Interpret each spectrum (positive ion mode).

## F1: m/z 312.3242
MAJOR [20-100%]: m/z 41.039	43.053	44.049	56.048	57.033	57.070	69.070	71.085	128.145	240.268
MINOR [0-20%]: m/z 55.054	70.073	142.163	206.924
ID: Ion C20H42NO+, likely [M+H]+ of C20H41NO; structure open. (p = 0.86). RT 5.6 min.
Fragment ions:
- 240.268 = C16H34N+
- 71.085 = C5H11+
- 69.070 = C5H9+
- 57.070 = C4H9+
- 57.033 = C3H5O+
- 55.054 = C4H7+
- 44.049 = C2H6N+
- 43.053 = C3H7+
- 41.039 = C3H5+

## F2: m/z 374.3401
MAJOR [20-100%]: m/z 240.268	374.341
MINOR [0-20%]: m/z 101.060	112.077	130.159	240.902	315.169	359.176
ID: Ion formula probably C25H44NO+. (p = 0.71). RT 5.9 min.
Fragment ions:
- 374.341 = C25H44NO+ precursor
- 240.268 = C16H34N+

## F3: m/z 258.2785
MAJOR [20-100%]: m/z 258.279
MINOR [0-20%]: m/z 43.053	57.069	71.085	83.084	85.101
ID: Ion formula probably C16H36NO+. (p = 0.83). RT 6.7 min.
Fragment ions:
- 258.279 = C16H36NO+ precursor
- 85.101 = C6H13+
- 71.085 = C5H11+
- 57.069 = C4H9+
- 43.053 = C3H7+

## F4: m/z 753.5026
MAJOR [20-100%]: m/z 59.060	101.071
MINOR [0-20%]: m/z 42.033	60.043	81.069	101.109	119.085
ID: Fragments with one fitting formula: 101.071 C4H9N2O+, 59.060 C2H7N2+. RT 7.2 min.

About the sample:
Organism: Phaeobacter piscinae
MS platform: 6540 Q-TOF LC/MS
Study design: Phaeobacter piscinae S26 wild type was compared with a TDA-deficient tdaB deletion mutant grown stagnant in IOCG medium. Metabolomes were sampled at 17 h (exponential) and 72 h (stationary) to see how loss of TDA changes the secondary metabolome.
Sample metadata: genome: PRJNA266107; strain: S26; genotype: wild type; time: 72 h
Dataset: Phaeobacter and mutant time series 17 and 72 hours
